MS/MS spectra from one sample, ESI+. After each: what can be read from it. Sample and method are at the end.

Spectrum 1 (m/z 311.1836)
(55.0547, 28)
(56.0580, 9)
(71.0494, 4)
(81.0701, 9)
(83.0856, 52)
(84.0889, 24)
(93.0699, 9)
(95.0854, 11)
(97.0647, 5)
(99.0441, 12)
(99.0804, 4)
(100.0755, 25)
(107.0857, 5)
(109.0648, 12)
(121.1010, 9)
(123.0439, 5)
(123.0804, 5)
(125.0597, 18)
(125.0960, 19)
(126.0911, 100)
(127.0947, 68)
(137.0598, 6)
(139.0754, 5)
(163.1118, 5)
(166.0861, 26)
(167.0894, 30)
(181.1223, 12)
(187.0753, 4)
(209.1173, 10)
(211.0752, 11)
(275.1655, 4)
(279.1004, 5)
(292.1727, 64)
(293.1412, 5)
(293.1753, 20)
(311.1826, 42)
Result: Ion formula probably C17H27O5+. This ion alone may not settle the call. Much of the strong signal is not assigned to this ion. tR 3.1 min.

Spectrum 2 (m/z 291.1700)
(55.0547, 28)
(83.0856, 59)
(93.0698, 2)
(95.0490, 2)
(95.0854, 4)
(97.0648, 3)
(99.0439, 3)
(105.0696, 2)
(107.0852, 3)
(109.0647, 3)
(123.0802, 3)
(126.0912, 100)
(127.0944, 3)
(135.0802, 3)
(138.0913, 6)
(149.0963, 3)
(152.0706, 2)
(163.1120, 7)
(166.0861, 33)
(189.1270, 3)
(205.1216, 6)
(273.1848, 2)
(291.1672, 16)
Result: Formula candidates: C16H23N2O3+, score 0.75. If right, neutral C16H22N2O3, [M+H]+. Under C16H23N2O3+: peaks explained: 205.1216 C13H17O2+, 166.0861 C9H12NO2+, 163.1120 C11H15O+, 138.0913 C8H12NO+, 126.0912 C7H12NO+, 83.0856 C6H11+, 55.0547 C4H7+. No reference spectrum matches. tR 3.1 min.

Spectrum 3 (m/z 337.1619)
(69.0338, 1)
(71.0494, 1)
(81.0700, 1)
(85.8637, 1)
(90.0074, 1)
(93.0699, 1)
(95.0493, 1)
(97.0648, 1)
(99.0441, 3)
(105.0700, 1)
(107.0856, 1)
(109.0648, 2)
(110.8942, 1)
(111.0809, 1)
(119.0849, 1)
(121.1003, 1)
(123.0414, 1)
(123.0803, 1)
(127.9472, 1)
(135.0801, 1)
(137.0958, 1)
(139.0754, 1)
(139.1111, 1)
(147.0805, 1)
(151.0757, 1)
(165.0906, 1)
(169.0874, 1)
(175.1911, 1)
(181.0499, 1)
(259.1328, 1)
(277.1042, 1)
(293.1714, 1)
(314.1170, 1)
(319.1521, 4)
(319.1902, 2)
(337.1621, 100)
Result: Ion formula probably C16H26NaO6+. Confidence 0.59. tR 3.1 min.
Annotated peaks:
- 337.1621 C16H26NaO6+ (precursor)
- 319.1521 C16H24NaO5+ (loss of H2O)
- 293.1714 C15H26NaO4+ (loss of CO2)
- 277.1042 C13H18NaO5+ (loss of C3H8O)
- 259.1328 C16H19O3+ (loss of H7NaO3)
- 181.0499 C9H9O4+
- 165.0906 C10H13O2+
- 151.0757 C9H11O2+
- 147.0805 C10H11O+
- 139.1111 C9H15O+
- 139.0754 C8H11O2+
- 137.0958 C9H13O+
- 135.0801 C9H11O+
- 123.0803 C8H11O+
- 123.0414 C5H8NaO2+
- 121.1003 C9H13+
- 119.0849 C9H11+
- 111.0809 C7H11O+
- 109.0648 C7H9O+
- 107.0856 C8H11+
- 105.0700 C8H9+
- 99.0441 C5H7O2+
- 97.0648 C6H9O+
- 95.0493 C6H7O+
- 93.0699 C7H9+
- 81.0700 C6H9+
- 71.0494 C4H7O+
- 69.0338 C4H5O+

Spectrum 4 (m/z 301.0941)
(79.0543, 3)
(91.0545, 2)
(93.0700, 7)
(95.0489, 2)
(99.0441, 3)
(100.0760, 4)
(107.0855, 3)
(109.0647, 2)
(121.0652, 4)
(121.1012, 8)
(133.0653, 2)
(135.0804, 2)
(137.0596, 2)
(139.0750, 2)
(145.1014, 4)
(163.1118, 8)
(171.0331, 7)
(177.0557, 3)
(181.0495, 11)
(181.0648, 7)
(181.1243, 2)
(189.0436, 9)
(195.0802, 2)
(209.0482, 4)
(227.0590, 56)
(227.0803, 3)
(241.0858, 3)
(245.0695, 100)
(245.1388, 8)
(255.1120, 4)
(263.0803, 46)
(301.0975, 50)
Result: Likely metal adduct ion. Confidence 0.64. tR 3.1 min.

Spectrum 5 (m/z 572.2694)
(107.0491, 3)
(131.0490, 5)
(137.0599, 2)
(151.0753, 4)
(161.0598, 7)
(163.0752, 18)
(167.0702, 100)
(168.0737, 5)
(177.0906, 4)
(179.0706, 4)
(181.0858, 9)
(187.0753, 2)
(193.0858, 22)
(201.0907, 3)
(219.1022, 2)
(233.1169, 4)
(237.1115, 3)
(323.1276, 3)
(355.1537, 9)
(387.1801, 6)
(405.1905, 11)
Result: [M+NH4]+ of C27H38O12; a weak lead is Ssioriside, COc1cc(CC(CO)C(COC2OCC(O)C(O)C2O)Cc2cc(OC)c(O)c(OC)c2)cc(OC)c1O or something close to it. Likely class: Lignan glycosides. Confidence 0.69. tR 3.1 min.
Possible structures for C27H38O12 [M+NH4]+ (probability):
- Ssioriside, COc1cc(CC(CO)C(COC2OCC(O)C(O)C2O)Cc2cc(OC)c(O)c(OC)c2)cc(OC)c1O: 69%
- something else: 31%
Annotated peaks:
- 405.1905 C22H29O7+
- 233.1169 C14H17O3+
- 193.0858 C11H13O3+
- 181.0858 C10H13O3+
- 179.0706 C10H11O3+
- 177.0906 C11H13O2+
- 167.0702 C9H11O3+
- 163.0752 C10H11O2+
- 161.0598 C10H9O2+
- 131.0490 C9H7O+

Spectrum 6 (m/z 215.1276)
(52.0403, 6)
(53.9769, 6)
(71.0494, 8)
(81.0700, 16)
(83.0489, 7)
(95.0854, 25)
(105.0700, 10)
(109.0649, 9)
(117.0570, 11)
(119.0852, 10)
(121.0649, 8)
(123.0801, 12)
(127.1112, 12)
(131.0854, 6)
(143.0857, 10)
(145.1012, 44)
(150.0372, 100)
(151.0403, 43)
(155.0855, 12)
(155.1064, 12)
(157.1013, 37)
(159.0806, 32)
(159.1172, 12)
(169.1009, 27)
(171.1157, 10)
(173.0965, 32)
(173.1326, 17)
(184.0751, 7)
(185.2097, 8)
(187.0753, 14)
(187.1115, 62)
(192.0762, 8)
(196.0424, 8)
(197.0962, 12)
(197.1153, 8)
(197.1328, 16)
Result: Ion formula C11H19O4+; adduct and structure open. This ion alone may not settle the call. Much of the strong signal is not assigned to this ion. tR 3.2 min.

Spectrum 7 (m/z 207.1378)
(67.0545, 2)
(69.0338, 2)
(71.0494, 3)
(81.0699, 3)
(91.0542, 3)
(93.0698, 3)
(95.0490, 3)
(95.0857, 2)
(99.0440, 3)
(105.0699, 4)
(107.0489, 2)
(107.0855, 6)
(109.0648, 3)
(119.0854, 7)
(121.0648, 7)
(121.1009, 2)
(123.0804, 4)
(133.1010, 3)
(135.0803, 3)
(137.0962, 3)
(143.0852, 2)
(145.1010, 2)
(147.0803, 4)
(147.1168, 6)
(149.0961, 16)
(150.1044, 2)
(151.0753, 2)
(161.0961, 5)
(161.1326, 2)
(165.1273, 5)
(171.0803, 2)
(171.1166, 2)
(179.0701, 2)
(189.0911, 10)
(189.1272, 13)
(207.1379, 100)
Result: C13H19O2+; most likely C13H18O2 as [M+H]+. No structure assigned. Confidence 0.79. tR 3.2 min.
Possible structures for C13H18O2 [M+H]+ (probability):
- 4-Oxo-b-ionone, CC(=O)C=CC1=C(C)C(=O)CCC1(C)C: 7%
- CC1=CCC2(O1)C(C)=CC(=O)CC2(C)C: 6%
- 3,5,5-trimethyl-4-[(E)-3-oxobut-1-enyl]cyclohex-3-en-1-one, CC(=O)C=CC1=C(C)CC(=O)CC1(C)C: 5%
- something else: 82%
Annotated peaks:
- 207.1379 C13H19O2+ (precursor)
- 189.1272 C13H17O+ (loss of H2O)
- 171.1166 C13H15+ (loss of 2 H2O)
- 165.1273 C11H17O+ (loss of C2H2O)
- 161.1326 C12H17+ (loss of CH2O2)
- 161.0961 C11H13O+ (loss of C2H6O)
- 151.0753 C9H11O2+ (loss of C4H8)
- 150.1044 C10H14O+•
- 149.0961 C10H13O+ (loss of C3H6O)
- 147.1168 C11H15+ (loss of C2H4O2)
- 147.0803 C10H11O+ (loss of C3H8O)
- 145.1010 C11H13+ (loss of C2H6O2)
- 143.0852 C11H11+ (loss of C2H8O2)
- 137.0962 C9H13O+ (loss of C4H6O)
- 135.0803 C9H11O+ (loss of C4H8O)
- 133.1010 C10H13+ (loss of C3H6O2)
- 123.0804 C8H11O+ (loss of C5H8O)
- 121.1009 C9H13+ (loss of C4H6O2)
- 121.0648 C8H9O+ (loss of C5H10O)
- 119.0854 C9H11+ (loss of C4H8O2)
- 109.0648 C7H9O+ (loss of C6H10O)
- 107.0855 C8H11+
- 107.0489 C7H7O+
- 105.0699 C8H9+
- 99.0440 C5H7O2+
- 95.0857 C7H11+
- 95.0490 C6H7O+
- 93.0698 C7H9+
- 91.0542 C7H7+
- 81.0699 C6H9+
- 71.0494 C4H7O+
- 69.0338 C4H5O+
- 67.0545 C5H7+

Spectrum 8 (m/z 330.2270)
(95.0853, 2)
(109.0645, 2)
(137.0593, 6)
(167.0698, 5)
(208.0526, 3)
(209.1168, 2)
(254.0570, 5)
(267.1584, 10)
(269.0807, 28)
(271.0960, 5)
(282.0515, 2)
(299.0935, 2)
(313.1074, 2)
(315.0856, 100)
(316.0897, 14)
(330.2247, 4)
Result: Ion formula probably C17H32NO5+. This scan alone may not settle the call. Much of the strong signal is not assigned to this ion. tR 3.2 min.

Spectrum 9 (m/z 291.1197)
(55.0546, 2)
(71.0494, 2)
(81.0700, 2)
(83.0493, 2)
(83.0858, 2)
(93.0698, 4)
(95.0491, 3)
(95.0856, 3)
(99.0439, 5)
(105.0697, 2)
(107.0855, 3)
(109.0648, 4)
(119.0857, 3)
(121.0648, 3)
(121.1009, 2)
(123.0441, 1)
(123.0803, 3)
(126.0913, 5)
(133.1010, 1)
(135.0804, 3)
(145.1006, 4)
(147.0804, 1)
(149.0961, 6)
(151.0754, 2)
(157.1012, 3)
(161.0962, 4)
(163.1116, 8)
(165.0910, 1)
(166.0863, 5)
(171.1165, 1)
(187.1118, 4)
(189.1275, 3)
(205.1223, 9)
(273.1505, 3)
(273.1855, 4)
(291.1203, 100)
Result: C14H20NaO5+; most likely C14H20O5 as [M+Na]+. No structure assigned. Confidence 0.85. tR 3.2 min.
Annotated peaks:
- 291.1203 C14H20NaO5+ (precursor)
- 205.1223 C13H17O2+ (loss of CH3NaO3)
- 189.1275 C13H17O+
- 187.1118 C13H15O+
- 171.1165 C13H15+
- 165.0910 C10H13O2+
- 163.1116 C11H15O+
- 161.0962 C11H13O+
- 157.1012 C12H13+
- 151.0754 C9H11O2+
- 149.0961 C10H13O+
- 147.0804 C10H11O+
- 145.1006 C11H13+
- 135.0804 C9H11O+
- 133.1010 C10H13+
- 123.0803 C8H11O+
- 123.0441 C7H7O2+
- 121.1009 C9H13+
- 121.0648 C8H9O+
- 119.0857 C9H11+
- 109.0648 C7H9O+
- 107.0855 C8H11+
- 105.0697 C8H9+
- 99.0439 C5H7O2+
- 95.0856 C7H11+
- 95.0491 C6H7O+
- 93.0698 C7H9+
- 83.0858 C6H11+
- 83.0493 C5H7O+
- 81.0700 C6H9+
- 71.0494 C4H7O+
- 55.0546 C4H7+

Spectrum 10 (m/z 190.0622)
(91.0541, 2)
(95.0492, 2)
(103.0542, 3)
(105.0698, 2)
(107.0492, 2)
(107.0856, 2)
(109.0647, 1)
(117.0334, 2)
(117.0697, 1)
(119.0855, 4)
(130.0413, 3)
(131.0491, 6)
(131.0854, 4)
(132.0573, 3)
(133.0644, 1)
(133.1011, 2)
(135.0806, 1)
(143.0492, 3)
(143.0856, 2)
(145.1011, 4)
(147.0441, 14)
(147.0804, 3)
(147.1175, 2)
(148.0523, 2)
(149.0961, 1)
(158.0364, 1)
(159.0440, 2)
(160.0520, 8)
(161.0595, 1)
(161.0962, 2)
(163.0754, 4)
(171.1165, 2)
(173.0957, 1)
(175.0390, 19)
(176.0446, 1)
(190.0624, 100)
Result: Reads as calcium adduct ion (CaC5H14N2O3+). Confidence 0.51. tR 3.2 min.

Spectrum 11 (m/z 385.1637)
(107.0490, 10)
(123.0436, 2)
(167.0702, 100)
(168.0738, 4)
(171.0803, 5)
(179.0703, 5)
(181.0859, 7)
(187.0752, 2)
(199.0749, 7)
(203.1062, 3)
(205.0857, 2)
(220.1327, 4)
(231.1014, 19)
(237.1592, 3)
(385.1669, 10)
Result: C22H25O6+; most likely C22H24O6 as [M+H]+. No structure assigned. Confidence 0.75. tR 3.2 min.
Annotated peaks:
- 385.1669 C22H25O6+ (precursor)
- 231.1014 C14H15O3+
- 199.0749 C13H11O2+
- 181.0859 C10H13O3+
- 179.0703 C10H11O3+
- 171.0803 C12H11O+
- 167.0702 C9H11O3+
- 107.0490 C7H7O+

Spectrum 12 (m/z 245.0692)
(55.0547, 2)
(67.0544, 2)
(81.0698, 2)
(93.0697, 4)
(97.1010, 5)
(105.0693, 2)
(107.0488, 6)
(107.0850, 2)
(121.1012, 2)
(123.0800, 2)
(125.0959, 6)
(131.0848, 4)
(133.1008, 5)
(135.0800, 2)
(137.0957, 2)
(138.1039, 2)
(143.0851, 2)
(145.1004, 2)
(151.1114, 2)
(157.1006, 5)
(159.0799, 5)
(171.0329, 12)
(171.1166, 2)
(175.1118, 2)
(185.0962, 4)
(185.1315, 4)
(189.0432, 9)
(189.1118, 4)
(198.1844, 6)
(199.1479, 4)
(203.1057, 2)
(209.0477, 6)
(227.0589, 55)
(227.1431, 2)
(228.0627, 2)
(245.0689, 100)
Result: Likely metal adduct ion. This scan alone may not settle the call. Confidence 0.90. tR 3.3 min.

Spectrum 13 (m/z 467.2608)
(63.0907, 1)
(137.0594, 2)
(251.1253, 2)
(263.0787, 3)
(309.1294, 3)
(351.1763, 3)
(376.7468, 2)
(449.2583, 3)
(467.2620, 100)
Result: Ion formula probably C23H40NaO8+. tR 3.3 min.

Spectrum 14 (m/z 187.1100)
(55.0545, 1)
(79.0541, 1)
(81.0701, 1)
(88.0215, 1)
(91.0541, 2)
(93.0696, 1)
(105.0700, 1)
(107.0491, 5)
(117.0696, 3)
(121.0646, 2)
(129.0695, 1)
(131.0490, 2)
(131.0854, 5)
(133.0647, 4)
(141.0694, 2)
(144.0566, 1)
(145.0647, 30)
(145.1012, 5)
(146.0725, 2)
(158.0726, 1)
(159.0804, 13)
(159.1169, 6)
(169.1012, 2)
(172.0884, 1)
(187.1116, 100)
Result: By mass alone: 169.1012 C13H13+, 159.1169 C12H15+, 145.1012 C11H13+, 141.0694 C11H9+, 131.0854 C10H11+, 129.0695 C10H9+, 121.0646 C8H9O+, 117.0696 C9H9+, 107.0491 C7H7O+, 91.0541 C7H7+. No formula scored well. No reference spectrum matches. tR 3.3 min.

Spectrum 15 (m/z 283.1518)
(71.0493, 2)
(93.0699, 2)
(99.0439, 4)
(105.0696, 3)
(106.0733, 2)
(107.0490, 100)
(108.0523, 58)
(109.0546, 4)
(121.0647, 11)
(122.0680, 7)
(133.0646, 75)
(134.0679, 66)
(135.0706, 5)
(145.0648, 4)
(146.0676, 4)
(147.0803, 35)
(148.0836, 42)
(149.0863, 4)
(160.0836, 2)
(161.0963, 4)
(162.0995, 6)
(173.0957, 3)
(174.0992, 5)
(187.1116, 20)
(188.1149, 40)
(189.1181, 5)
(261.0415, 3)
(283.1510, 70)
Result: No formula scored well. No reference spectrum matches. tR 3.3 min.

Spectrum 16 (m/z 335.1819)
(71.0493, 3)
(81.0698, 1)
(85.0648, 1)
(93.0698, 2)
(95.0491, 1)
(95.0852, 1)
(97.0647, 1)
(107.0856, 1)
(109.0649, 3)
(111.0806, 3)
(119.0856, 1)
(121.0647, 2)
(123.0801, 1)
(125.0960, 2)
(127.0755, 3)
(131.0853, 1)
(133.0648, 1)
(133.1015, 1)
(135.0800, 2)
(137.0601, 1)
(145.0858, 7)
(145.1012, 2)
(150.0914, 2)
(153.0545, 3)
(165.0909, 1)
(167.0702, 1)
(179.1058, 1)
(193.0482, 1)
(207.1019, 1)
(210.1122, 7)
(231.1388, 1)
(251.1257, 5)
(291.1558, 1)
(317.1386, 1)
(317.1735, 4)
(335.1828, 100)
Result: C17H28NaO5+; most likely C17H28O5 as [M+Na]+. No structure assigned. Confidence 0.73. tR 3.3 min.
Annotated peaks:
- 335.1828 C17H28NaO5+ (precursor)
- 291.1558 C15H24NaO4+ (loss of C2H4O)
- 251.1257 C12H20NaO4+ (loss of C5H8O)
- 207.1019 C12H15O3+
- 179.1058 C11H15O2+
- 167.0702 C9H11O3+
- 165.0909 C10H13O2+
- 153.0545 C8H9O3+
- 145.1012 C11H13+
- 145.0858 C7H13O3+
- 137.0601 C8H9O2+
- 135.0800 C9H11O+
- 133.1015 C10H13+
- 133.0648 C9H9O+
- 131.0853 C10H11+
- 127.0755 C7H11O2+
- 125.0960 C8H13O+
- 123.0801 C8H11O+
- 121.0647 C8H9O+
- 119.0856 C9H11+
- 111.0806 C7H11O+
- 109.0649 C7H9O+
- 107.0856 C8H11+
- 97.0647 C6H9O+
- 95.0852 C7H11+
- 95.0491 C6H7O+
- 93.0698 C7H9+
- 85.0648 C5H9O+
- 81.0698 C6H9+
- 71.0493 C4H7O+

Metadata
Organism or sample type: Homo sapiens
Acquired on: Q Exactive
Method: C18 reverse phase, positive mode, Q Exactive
Time: visit 2
Treatment: sleep restriction/sleep loss
Extract: ethanol-water (9:1)
Material: stool
Project: ONR Primary - Stool
Repository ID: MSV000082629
